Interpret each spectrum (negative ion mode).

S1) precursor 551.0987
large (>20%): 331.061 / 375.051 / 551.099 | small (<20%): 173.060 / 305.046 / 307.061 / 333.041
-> [M-H]- of C31H20O10; a weak lead is Podocarpusflavone A, COc1ccc(-c2cc(=O)c3c(O)cc(O)c(-c4cc(-c5cc(=O)c6c(O)cc(O)cc6o5)ccc4O)c3o2)cc1 or something close to it. Likely class: Flavonoids. (p = 0.52). Collision energy 27.5.
Ranked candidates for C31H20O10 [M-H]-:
- Podocarpusflavone A, COc1ccc(-c2cc(=O)c3c(O)cc(O)c(-c4cc(-c5cc(=O)c6c(O)cc(O)cc6o5)ccc4O)c3o2)cc1 (40%)
- other (60%)
Peak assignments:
- m/z 307.061 C18H11O5-
- m/z 331.061 C20H11O5-
- m/z 375.051 C21H11O7-
- m/z 551.099 precursor

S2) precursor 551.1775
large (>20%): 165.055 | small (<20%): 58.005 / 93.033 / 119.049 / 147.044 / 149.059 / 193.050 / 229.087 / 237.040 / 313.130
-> No formula scored well. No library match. Collision energy 27.5.

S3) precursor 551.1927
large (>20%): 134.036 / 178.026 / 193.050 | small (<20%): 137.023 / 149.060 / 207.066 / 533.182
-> Neutral losses: H2O to 533.182. No formula scored well. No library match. Collision energy 27.5.

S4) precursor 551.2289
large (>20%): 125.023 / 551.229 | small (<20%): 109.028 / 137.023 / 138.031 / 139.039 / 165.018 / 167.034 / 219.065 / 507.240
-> Neutral losses: CO2 to 507.240. Small ions: 138.031 C5H4N3O2-. No formula scored well. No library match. Collision energy 27.5.

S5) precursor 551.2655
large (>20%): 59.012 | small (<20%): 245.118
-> Tentative composition C32H39O8-. Collision energy 27.5.

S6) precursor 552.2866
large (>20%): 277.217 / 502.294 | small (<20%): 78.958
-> A weak lead: LPC 18:3, C26H48NO7P, [M+Cl]-. (p = 0.60). Collision energy 27.5.
Peak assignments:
- m/z 277.217 C18H29O2-

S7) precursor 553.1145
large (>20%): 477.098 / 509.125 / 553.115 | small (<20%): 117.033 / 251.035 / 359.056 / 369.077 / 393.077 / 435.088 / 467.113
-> Tentative composition C31H21O10-. (p = 0.62). Collision energy 27.5.
Peak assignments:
- m/z 359.056 C21H11O6-
- m/z 369.077 C23H13O5-
- m/z 393.077 C25H13O5-
- m/z 435.088 C27H15O6-
- m/z 467.113 C28H19O7-
- m/z 477.098 C29H17O7-
- m/z 509.125 C30H21O8-
- m/z 553.115 precursor

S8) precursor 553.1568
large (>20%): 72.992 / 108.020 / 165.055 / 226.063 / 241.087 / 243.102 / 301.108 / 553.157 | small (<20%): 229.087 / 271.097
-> Ion C25H29O14-, likely [M-H]- of C25H30O14; structure open. (p = 0.82). Collision energy 27.5.
Peak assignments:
- m/z 226.063 C14H10O3-•
- m/z 229.087 C14H13O3-
- m/z 241.087 C15H13O3-
- m/z 243.102 C15H15O3-
- m/z 271.097 C16H15O4-
- m/z 301.108 C17H17O5-
- m/z 553.157 precursor

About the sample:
Organism listed for the study: Ginkgo biloba
Instrument: Q Exactive
Study: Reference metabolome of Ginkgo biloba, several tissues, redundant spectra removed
